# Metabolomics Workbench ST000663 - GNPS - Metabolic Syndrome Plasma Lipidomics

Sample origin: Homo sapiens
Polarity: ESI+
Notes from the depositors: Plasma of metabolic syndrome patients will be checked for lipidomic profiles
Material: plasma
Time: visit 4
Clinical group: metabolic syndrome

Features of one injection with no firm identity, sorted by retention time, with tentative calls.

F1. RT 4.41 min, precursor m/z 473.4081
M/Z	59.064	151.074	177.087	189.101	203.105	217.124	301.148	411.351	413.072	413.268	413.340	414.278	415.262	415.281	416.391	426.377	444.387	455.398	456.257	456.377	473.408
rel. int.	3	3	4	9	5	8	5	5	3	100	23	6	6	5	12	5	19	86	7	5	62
ion	-	-	-	-	-	C14H17O2+	-	-	-	-	C28H45O2+ (C2H8N2 lost)	-	-	-	C28H50NO+ (C2H3NO lost)	-	C29H50NO2+ (CH3N lost)	C30H51N2O+ (H2O lost)	-	-	C30H53N2O2+ (precursor)
Interpretation: Best ion formula, uncertain: C30H53N2O2+. This scan alone may not settle the call. Estimated probability 0.88.

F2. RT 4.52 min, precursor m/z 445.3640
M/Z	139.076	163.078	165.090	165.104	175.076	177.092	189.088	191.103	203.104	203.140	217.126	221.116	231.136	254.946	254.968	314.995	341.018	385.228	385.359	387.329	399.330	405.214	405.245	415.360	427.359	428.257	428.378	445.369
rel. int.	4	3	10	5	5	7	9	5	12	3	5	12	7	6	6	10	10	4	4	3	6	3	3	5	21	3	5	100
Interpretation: Best ion formula, uncertain: C29H49O3+. This scan alone may not settle the call.

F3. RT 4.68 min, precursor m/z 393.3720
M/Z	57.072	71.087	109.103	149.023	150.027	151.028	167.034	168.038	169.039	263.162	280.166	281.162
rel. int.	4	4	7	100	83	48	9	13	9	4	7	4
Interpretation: Best ion formula, uncertain: C26H49O2+. Another ion of the same compound would help confirm this. Much of the strong signal is not assigned to this ion.

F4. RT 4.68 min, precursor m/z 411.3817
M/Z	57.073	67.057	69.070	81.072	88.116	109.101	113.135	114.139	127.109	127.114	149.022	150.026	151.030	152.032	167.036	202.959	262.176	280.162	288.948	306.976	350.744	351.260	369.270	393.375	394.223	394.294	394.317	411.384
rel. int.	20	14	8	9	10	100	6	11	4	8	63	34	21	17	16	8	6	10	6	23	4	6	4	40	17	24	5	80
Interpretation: Best ion formula, uncertain: C26H51O3+. This scan alone may not settle the call.

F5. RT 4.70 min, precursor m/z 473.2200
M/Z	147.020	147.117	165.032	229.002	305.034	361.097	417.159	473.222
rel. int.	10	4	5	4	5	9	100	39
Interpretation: Neutral losses: C4H8 to 417.159. Formula candidates: C23H39O6P2+ 0.29. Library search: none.

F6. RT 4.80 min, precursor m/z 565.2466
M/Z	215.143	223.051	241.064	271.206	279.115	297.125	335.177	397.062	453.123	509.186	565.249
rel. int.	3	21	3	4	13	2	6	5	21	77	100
ion	-	-	-	C19H27O+	C15H20O3P+	-	-	C17H19O7P2+ (C12H24 lost)	C21H27O7P2+ (C8H16 lost)	C25H35O7P2+ (C4H8 lost)	C29H43O7P2+ (precursor)
Interpretation: Best ion formula, uncertain: C29H43O7P2+. Estimated probability 0.58.

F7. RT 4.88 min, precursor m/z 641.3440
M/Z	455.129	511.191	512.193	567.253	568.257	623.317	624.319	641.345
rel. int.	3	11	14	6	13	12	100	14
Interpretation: Neutral losses: NH3 to 624.319. No formula scored well. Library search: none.

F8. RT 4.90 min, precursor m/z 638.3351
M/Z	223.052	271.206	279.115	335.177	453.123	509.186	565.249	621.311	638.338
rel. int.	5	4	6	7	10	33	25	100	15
ion	C11H12O3P+	C19H27O+	C15H20O3P+	-	C21H27O7P2+ (C12H27N lost)	C25H35O7P2+ (C8H19N lost)	C29H43O7P2+ (C4H11N lost)	C33H51O7P2+ (NH3 lost)	C33H54NO7P2+ (precursor)
Interpretation: Best ion formula, uncertain: C33H54NO7P2+. Estimated probability 0.59.
Candidates for C33H50O7P2 [M+NH4]+, with the chance of each: CC(C)(C)c1ccc(OP2OCC3(CO2)COP(=O)(Oc2ccc(C(C)(C)C)cc2C(C)(C)C)OC3)c(C(C)(C)C)c1, p=0.39; something else, p=0.61

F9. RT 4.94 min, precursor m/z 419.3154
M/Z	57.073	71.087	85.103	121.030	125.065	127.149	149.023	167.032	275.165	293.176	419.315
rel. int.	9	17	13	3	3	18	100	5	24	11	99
ion	-	-	-	-	-	C9H19+	C8H5O3+	-	C17H23O3+ (C9H20O lost)	C17H25O4+ (C9H18 lost)	C26H43O4+ (precursor)
Interpretation: C26H43O4+; most likely C26H42O4 as [M+H]+. No structure assigned. This scan alone may not settle the call. Estimated probability 0.78.
Candidates for C26H42O4 [M+H]+, with the chance of each: Diisononyl phthalate, CC(C)CCCCCCOC(=O)c1ccccc1C(=O)OCCCCCCC(C)C, p=0.12; Octyl decyl phthalate, CCCCCCCCCCOC(=O)c1ccccc1C(=O)OCCCCCCCC, p=0.06; something else, p=0.82

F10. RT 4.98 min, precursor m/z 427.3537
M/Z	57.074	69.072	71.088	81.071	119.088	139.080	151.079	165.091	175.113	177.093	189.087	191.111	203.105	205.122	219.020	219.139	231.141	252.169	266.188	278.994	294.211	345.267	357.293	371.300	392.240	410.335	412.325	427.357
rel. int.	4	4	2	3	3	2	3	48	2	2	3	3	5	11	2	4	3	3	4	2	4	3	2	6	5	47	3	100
ion	-	-	-	-	-	-	-	C10H13O2+	C12H15O+	-	-	-	C13H15O2+	C13H17O2+	-	C14H19O2+	-	-	-	-	-	-	-	-	-	-	-	C29H47O2+ (precursor)
Interpretation: C29H47O2+; most likely C29H46O2 as [M+H]+. No structure assigned. This scan alone may not settle the call. Estimated probability 0.73.
Candidates for C29H46O2 [M+H]+, with the chance of each: CC(C)=CCCC(C)=CCCC(C)CCCC1(C)CCc2c(C)c(O)c(C)c(C)c2O1, p=0.30; Cc1c(C)c2c(c(C)c1O)CCC(C)(CCCC(C)CC=CC(C)C=CCC(C)C)O2, p=0.13; C=CC(C(C)CCC=C(C)CCCC(C)C)C1(C)CCc2c(C)c(O)c(C)c(C)c2O1, p=0.06; something else, p=0.51

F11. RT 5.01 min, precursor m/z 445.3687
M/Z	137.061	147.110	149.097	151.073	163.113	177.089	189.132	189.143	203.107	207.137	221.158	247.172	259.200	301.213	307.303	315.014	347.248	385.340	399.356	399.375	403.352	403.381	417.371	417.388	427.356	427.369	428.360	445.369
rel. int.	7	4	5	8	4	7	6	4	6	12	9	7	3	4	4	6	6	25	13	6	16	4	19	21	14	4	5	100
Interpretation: Best ion formula, uncertain: C29H49O3+. This scan alone may not settle the call.

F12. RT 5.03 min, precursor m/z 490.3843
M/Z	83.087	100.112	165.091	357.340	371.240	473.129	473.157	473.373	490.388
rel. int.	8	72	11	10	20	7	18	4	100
ion	-	C6H14N+	C10H13O2+	C25H43N+•	-	-	-	-	C30H52NO4+ (precursor)
Interpretation: C30H52NO4+; most likely C30H51NO4 as [M+H]+. No structure assigned. This scan alone may not settle the call. Estimated probability 0.72.

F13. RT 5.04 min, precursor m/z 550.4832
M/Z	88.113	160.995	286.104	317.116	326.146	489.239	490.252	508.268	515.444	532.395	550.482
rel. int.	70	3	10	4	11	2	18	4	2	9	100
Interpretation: Fragments with one fitting formula: 88.113 C5H14N+. Formula candidates: C34H64NO4+ 0.09. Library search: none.

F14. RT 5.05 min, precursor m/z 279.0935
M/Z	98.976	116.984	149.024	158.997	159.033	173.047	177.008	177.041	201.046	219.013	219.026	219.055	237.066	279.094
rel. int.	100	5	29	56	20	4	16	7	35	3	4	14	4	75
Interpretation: Composition C18H16OP+; not identified further. Much of the strong signal is not assigned to this ion.

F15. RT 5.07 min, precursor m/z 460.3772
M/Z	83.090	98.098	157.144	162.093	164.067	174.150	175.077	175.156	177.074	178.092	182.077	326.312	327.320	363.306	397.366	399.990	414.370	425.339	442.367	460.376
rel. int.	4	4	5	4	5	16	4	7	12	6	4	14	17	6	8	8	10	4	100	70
ion	-	-	-	-	-	C9H20NO2+	C11H11O2+	-	-	-	-	-	-	C27H39+ (C2H11NO3 lost)	-	-	-	C29H45O2+ (H2O + NH3 lost)	C29H48NO2+ (H2O lost)	C29H50NO3+ (precursor)
Interpretation: Best ion formula, uncertain: C29H50NO3+. Estimated probability 0.80.

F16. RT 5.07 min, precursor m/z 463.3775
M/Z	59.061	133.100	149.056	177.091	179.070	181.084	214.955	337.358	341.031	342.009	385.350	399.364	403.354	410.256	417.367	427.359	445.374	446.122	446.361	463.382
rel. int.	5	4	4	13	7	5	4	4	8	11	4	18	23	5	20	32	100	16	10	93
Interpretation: Best ion formula, uncertain: C29H51O4+. This scan alone may not settle the call.

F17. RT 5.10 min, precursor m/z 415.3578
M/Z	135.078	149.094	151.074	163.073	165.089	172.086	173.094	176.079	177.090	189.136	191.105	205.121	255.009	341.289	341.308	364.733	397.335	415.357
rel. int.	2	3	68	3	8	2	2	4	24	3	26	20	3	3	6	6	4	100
ion	-	-	C9H11O2+	-	-	-	-	-	C11H13O2+	-	-	C13H17O2+	-	-	-	-	-	C28H47O2+ (precursor)
Interpretation: Best ion formula, uncertain: C28H47O2+. This scan alone may not settle the call. Estimated probability 0.78.
Candidates for C28H46O2 [M+H]+, with the chance of each: CC(C)=CCCC(C)CCCC(C)CCCC1(C)CCc2cc(O)c(C)c(C)c2O1, p=0.12; CC(=CCCC(C)CCCC1(C)CCc2c(C)c(O)cc(C)c2O1)CCCC(C)C, p=0.06; CC(=CCC1=CC(=O)C(C)=C(C)C1=O)CCCC(C)CCCC(C)CCCC(C)C, p=0.05; something else, p=0.77

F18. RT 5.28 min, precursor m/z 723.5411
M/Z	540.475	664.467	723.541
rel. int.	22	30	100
ion	-	C36H68NNaO6P+ (C3H9N lost)	C39H77N2NaO6P+ (precursor)
Interpretation: A weak lead: SM 34:2;O2, C39H77N2O6P, [M+Na]+. Estimated probability 0.55.

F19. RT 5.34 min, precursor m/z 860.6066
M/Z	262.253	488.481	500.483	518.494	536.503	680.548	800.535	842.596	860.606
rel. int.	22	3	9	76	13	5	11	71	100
ion	C18H32N+	-	C34H62NO+	C34H64NO2+	C34H66NO3+	C40H74NO7+ (C6H12O6 lost)	-	C46H84NO12+ (H2O lost)	C46H86NO13+ (precursor)
Interpretation: A weak lead: Hex2Cer 34:2;O2, C46H85NO13, [M+H]+. Estimated probability 0.82.
